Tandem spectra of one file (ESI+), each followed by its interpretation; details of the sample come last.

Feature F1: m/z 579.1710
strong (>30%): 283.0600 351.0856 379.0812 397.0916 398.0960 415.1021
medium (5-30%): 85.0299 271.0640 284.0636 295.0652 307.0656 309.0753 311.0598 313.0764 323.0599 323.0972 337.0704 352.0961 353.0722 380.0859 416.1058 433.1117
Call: [M+H]+ of C27H30O14; probably isovitexin 2''-O-rhamnoside, CC1OC(OC2C(c3c(O)cc4oc(-c5ccc(O)cc5)cc(=O)c4c3O)OC(CO)C(O)C2O)C(O)C(O)C1O or a near isomer. (p = 0.70). Elutes at 3.0 min.
Peak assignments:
- 283.0600 C16H11O5+
- 307.0656 C11H15O10+
- 309.0753 C18H13O5+
- 313.0764 C10H17O11+
- 323.0972 C12H19O10+
- 337.0704 C19H13O6+
- 352.0961 C20H16O6+•
- 353.0722 C12H17O12+
- 397.0916 C21H17O8+
- 415.1021 C21H19O9+

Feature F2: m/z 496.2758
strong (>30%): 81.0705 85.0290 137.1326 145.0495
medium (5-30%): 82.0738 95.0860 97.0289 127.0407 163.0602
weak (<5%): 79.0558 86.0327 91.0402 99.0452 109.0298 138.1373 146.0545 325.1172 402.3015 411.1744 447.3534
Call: Tentatively Jasminoside N, CC(C)=CCCC(C)=CCOC1OC(COC2OC(CO)C(O)C(O)C2O)C(O)C(O)C1O or a related isomer (C22H38O11, [M+NH4]+). Likely class: Prenol lipids. (p = 0.51). Elutes at 3.0 min.
Peak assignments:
- 81.0705 C6H9+
- 85.0290 C4H5O2+
- 95.0860 C7H11+
- 97.0289 C5H5O2+
- 137.1326 C10H17+
- 145.0495 C6H9O4+
- 163.0602 C6H11O5+
Structure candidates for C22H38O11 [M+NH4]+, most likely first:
- Jasminoside N, CC(C)=CCCC(C)=CCOC1OC(COC2OC(CO)C(O)C(O)C2O)C(O)C(O)C1O 0.12
- C=CC(C)(CCC=C(C)C)OC1OC(CO)C(OC2OC(CO)C(O)C(O)C2O)C(O)C1O 0.09
- CC(C)=CCCC(C)=CCOC1OC(CO)C(OC2OC(CO)C(O)C(O)C2O)C(O)C1O 0.06
- C=CC(C)(CCC=C(C)C)OC1OC(COC2OC(CO)C(O)C(O)C2O)C(O)C(O)C1O (in silico) 0.03
- something else 0.70

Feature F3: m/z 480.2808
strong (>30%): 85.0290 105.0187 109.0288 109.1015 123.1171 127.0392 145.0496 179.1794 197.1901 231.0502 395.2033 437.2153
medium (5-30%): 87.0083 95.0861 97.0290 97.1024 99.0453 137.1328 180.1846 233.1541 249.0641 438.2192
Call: Likely formula C22H38O10 ([M+NH4]+, ion C22H42NO10+). (p = 0.98). Elutes at 3.0 min.
Peak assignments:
- 85.0290 C4H5O2+
- 87.0083 C3H3O3+
- 95.0861 C7H11+
- 97.0290 C5H5O2+
- 97.1024 C7H13+
- 99.0453 C5H7O2+
- 105.0187 C3H5O4+
- 109.0288 C6H5O2+
- 109.1015 C8H13+
- 123.1171 C9H15+
- 127.0392 C6H7O3+
- 137.1328 C10H17+
- 145.0496 C6H9O4+
- 179.1794 C13H23+
- 197.1901 C13H25O+
- 231.0502 C9H11O7+
- 233.1541 C15H21O2+
- 249.0641 C12H11NO5+•

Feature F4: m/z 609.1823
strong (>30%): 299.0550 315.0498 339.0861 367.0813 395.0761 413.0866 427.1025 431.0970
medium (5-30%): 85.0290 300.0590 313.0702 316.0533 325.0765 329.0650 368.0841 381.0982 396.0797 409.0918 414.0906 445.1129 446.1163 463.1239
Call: Composition C28H33O15+; not identified further. Likely class: Flavonoids. (p = 0.99). Elutes at 3.1 min.
Peak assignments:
- 85.0290 C4H5O2+
- 299.0550 C16H11O6+
- 313.0702 C17H13O6+
- 315.0498 C16H11O7+
- 325.0765 C11H17O11+
- 329.0650 C17H13O7+
- 339.0861 C19H15O6+
- 367.0813 C20H15O7+
- 381.0982 C21H17O7+
- 413.0866 C21H17O9+
- 427.1025 C22H19O9+
- 431.0970 C21H19O10+
- 445.1129 C22H21O10+
- 463.1239 C22H23O11+

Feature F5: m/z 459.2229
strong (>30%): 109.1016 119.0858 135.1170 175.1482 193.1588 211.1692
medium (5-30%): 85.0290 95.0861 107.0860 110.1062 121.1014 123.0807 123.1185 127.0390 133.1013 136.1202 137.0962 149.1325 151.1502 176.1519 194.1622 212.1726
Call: Tentatively CC1=CC(=O)CC(C)(C)C1CCC(C)OC1OC(COC(=O)CC(=O)O)C(O)C(O)C1O or a related isomer (C22H34O10, [M+H]+). (p = 0.69). Elutes at 3.0 min.
Peak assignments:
- 85.0290 C4H5O2+
- 95.0861 C7H11+
- 107.0860 C8H11+
- 109.1016 C8H13+
- 119.0858 C9H11+
- 121.1014 C9H13+
- 123.0807 C8H11O+
- 127.0390 C6H7O3+
- 133.1013 C10H13+
- 135.1170 C10H15+
- 137.0962 C9H13O+
- 149.1325 C11H17+
- 175.1482 C13H19+
- 193.1588 C13H21O+
- 211.1692 C13H23O2+
Structure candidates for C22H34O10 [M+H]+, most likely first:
- CC1=CC(=O)CC(C)(C)C1CCC(C)OC1OC(COC(=O)CC(=O)O)C(O)C(O)C1O 0.69
- something else 0.31

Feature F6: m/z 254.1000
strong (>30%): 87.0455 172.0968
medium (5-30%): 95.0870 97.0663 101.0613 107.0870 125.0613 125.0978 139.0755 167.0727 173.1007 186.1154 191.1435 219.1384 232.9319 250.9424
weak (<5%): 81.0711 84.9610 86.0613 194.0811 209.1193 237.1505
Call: Composition C10H17NNaO5+; not identified further. Another ion of the same compound would help confirm this. Elutes at 3.0 min.

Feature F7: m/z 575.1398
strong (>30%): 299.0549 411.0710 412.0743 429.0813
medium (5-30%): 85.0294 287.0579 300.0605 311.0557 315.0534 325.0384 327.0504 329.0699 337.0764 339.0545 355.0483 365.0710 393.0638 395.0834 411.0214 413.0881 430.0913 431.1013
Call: Likely formula C27H26O14 ([M+H]+, ion C27H27O14+). (p = 0.85). Elutes at 3.0 min.
Peak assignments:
- 85.0294 C4H5O2+
- 299.0549 C16H11O6+
- 311.0557 C17H11O6+
- 327.0504 C17H11O7+
- 337.0764 C12H17O11+
- 365.0710 C13H17O12+
- 393.0638 C21H13O8+
- 395.0834 C14H19O13+
- 411.0214 C16H11O13+
- 411.0710 C21H15O9+
- 413.0881 C21H17O9+
- 429.0813 C21H17O10+
- 430.0913 C21H18O10+•

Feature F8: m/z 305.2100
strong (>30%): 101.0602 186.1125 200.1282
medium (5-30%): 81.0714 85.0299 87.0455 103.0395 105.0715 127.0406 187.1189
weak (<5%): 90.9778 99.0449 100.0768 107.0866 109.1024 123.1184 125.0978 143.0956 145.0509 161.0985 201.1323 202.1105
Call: Fragments with one fitting formula: 103.0395 C4H7O3+, 101.0602 C5H9O2+. Formula: undetermined. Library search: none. Elutes at 3.0 min.

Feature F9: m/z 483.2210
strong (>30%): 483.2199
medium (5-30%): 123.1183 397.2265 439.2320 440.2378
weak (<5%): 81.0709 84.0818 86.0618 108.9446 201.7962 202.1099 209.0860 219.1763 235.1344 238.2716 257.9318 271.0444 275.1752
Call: Mass differences fit CO2 to 439.2320. Fragments with one fitting formula: 84.0818 C5H10N+, 81.0709 C6H9+. Formula: undetermined. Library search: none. Elutes at 3.1 min.

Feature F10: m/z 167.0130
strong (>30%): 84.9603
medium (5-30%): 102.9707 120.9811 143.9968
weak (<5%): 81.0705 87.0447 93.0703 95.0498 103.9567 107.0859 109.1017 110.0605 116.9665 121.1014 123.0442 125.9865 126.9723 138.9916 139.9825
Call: Reads as inorganic or metal-containing ion. (p = 0.80). Elutes at 3.1 min.

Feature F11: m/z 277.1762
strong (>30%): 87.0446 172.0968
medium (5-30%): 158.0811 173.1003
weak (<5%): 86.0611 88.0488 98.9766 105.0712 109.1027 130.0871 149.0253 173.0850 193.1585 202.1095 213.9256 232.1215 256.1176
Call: Ion formula probably C12H25N2O5+. (p = 0.90). Elutes at 3.1 min.
Peak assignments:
- 87.0446 C4H7O2+
- 158.0811 C7H12NO3+
- 172.0968 C8H14NO3+

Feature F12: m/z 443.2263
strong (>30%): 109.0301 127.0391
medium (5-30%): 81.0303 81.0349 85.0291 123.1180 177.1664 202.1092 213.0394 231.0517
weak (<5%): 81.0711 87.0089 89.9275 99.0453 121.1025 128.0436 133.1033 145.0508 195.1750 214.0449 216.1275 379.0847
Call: Ion formula probably C22H35O9+. Another ion of the same compound would help confirm this. (p = 0.58). Elutes at 3.1 min.
Peak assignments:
- 81.0711 C6H9+
- 85.0291 C4H5O2+
- 87.0089 C3H3O3+
- 123.1180 C9H15+
- 127.0391 C6H7O3+
- 145.0508 C6H9O4+
- 213.0394 C9H9O6+
- 231.0517 C9H11O7+

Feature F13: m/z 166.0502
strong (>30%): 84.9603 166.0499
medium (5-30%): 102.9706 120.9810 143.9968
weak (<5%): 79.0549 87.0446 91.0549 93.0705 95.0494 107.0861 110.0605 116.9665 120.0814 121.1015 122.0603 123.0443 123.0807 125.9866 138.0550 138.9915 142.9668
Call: Reads as calcium adduct ion (CaC2H12N3O3+). (p = 0.59). Elutes at 3.0 min.

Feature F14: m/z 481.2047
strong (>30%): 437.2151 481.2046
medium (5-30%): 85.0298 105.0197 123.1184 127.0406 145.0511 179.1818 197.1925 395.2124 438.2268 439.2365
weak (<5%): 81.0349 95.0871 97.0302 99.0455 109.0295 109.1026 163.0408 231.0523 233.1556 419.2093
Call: Composition C22H34NaO10+; not identified further. This scan alone may not settle the call. Elutes at 3.0 min.

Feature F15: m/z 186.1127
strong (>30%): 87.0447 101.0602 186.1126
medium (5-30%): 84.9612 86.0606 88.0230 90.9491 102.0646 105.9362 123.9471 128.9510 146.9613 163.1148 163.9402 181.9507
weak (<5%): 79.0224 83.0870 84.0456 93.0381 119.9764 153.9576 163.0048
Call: Ion formula probably C9H16NO3+. (p = 0.78). Elutes at 3.0 min.
Peak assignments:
- 86.0606 C4H8NO+
- 87.0447 C4H7O2+ loss of C5H9NO
- 101.0602 C5H9O2+ loss of C4H7NO
- 186.1126 C9H16NO3+ precursor

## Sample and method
Source: Zea mays
Mass spectrometer: Q-Exactive
Method: Q-Exactive LC-MS/MS
Health: healthy
Data set: 3D-Maize I
